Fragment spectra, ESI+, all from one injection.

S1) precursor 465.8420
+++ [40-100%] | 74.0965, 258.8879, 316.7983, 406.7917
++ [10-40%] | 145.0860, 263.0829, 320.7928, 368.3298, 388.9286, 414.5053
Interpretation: Likely inorganic or metal-containing ion. Estimated probability 0.65. The spectrum may be mixed. RT 1463 s. Energy setting: 21.

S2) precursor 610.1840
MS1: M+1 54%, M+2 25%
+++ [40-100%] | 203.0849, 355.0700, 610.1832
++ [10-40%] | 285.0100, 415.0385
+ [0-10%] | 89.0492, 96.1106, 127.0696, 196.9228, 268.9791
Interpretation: Likely siloxane background ion. Estimated probability 0.95. RT 1463 s. Energy setting: 21.

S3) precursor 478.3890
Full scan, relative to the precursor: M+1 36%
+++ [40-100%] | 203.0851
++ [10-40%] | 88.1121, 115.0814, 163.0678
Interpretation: Tentative composition C29H52NO4+. RT 1463 s. Energy setting: 21.

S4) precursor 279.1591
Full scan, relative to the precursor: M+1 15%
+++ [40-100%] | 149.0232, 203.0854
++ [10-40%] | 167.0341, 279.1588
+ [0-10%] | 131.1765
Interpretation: C16H23O4+; most likely C16H22O4 as [M+H]+. No structure assigned. Likely class: Benzene and substituted derivatives. Estimated probability 0.82. RT 1464 s. Energy setting: 21.
Annotated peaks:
149.0232 C8H5O3+ loss of C8H18O
167.0341 C8H7O4+ loss of C8H16
279.1588 C16H23O4+ (precursor)
Candidates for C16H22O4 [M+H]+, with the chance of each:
Octyl hydrogen phthalate, CCCCCCCCOC(=O)c1ccccc1C(=O)O 0.28
Diisobutyl phthalate, CC(C)COC(=O)c1ccccc1C(=O)OCC(C)C 0.06
Dibutyl phthalate, CCCCOC(=O)c1ccccc1C(=O)OCCCC 0.04
2-Methyl butyl propyl phthalate, CCCOC(=O)c1ccccc1C(=O)OCC(C)CC 0.03
not listed 0.59

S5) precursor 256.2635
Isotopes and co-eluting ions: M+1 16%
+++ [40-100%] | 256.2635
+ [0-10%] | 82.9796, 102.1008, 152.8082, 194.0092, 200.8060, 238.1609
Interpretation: Tentative composition C16H34NO+. RT 1465 s. Energy setting: 21.

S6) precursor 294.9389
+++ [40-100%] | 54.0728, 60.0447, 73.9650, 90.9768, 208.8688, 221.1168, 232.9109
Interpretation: Reads as salt cluster ion (C4O4F6Na3+). This scan alone may not settle the call. Estimated probability 0.92. RT 1465 s. Energy setting: 21.

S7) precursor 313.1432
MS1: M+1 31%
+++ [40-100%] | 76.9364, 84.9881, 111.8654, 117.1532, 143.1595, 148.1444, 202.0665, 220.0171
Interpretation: The ion is C19H21O4+. This scan alone may not settle the call. Much of the strong signal is not assigned to this ion. RT 1465 s. Energy setting: 21.

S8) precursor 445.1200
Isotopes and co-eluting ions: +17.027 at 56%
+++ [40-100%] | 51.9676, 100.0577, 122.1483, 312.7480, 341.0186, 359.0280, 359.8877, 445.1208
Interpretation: Likely siloxane background ion. This scan alone may not settle the call. Estimated probability 0.93. RT 1466 s. Energy setting: 21.

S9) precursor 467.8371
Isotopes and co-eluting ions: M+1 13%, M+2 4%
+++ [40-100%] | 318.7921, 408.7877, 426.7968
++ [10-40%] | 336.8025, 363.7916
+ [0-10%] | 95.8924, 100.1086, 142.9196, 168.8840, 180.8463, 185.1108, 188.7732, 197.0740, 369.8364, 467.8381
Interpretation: Likely inorganic or metal-containing ion. Estimated probability 0.80. RT 1466 s. Energy setting: 21.

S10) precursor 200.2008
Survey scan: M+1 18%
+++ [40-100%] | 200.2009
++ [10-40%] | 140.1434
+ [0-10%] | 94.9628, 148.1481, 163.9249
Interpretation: C12H26NO+; most likely C12H25NO as [M+H]+. No structure assigned. Estimated probability 0.78. RT 1466 s. Energy setting: 21.
Annotated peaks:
140.1434 C9H18N+ loss of C3H8O
200.2009 C12H26NO+ (precursor)

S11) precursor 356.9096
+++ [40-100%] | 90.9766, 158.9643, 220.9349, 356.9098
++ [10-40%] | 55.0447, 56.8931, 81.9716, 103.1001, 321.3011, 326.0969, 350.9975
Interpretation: Likely inorganic or metal-containing ion. This scan alone may not settle the call. Estimated probability 0.78. RT 1466 s. Energy setting: 21.

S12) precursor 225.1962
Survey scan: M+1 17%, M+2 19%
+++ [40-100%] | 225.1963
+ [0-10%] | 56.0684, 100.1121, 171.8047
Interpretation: C13H25N2O+; most likely C13H24N2O as [M+H]+. No structure assigned. Estimated probability 0.71. RT 1467 s. Energy setting: 21.
Annotated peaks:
100.1121 C6H14N+ loss of C7H11NO
225.1963 C13H25N2O+ (precursor)
Candidates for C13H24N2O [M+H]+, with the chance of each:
Dicyclohexylurea, O=C(NC1CCCCC1)NC1CCCCC1 0.36
not listed 0.64

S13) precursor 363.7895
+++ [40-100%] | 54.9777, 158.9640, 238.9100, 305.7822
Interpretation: Likely inorganic or metal-containing ion. Estimated probability 0.65. The spectrum may be mixed. RT 1467 s. Energy setting: 21.

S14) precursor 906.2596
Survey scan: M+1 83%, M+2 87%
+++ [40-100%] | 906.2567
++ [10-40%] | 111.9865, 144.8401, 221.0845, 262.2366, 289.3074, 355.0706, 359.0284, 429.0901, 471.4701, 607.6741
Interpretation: Likely siloxane background ion. This scan alone may not settle the call. Estimated probability 0.93. RT 1467 s. Energy setting: 21.

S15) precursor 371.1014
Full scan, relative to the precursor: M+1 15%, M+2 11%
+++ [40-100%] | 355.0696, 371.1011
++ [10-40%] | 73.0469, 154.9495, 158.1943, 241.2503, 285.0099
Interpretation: Likely siloxane background ion. Estimated probability 0.95. RT 1468 s. Energy setting: 21.

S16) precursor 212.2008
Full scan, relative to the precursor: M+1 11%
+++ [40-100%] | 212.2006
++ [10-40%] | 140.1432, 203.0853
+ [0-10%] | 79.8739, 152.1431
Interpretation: Tentative composition C13H26NO+. Estimated probability 0.78. RT 1468 s. Energy setting: 21.
Annotated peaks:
140.1432 C9H18N+ loss of C4H8O
152.1431 C10H18N+ loss of C3H8O
212.2006 C13H26NO+ (precursor)

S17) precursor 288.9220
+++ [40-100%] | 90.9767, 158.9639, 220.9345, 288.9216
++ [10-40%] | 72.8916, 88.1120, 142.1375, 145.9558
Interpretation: Likely inorganic or metal-containing ion. Estimated probability 0.80. RT 1468 s. Energy setting: 21.

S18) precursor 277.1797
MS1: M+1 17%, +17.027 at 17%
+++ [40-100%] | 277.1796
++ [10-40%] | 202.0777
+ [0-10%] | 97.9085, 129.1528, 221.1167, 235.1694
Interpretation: Tentative composition C17H25O3+. RT 1469 s. Energy setting: 21.

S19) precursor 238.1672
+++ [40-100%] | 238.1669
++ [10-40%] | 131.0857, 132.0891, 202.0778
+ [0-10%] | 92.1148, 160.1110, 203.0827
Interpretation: The ion is C18H21+. The selected precursor is its M+1 isotope peak. RT 1469 s. Energy setting: 21.

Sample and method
Species: Homo sapiens; human cytomegalovirus
Instrument: Thermo Orbitrap Exploris 240
Sample metadata: material: cultured primary fibroblast cells; treatment: HCMV infection with vehicle (water); time: 72 hours post infection; method: positive mode, reversed phase C18; strain: primary human foreskin fibroblasts (HFF); sample source: Primary human fibroblast cells (HFF)
Title: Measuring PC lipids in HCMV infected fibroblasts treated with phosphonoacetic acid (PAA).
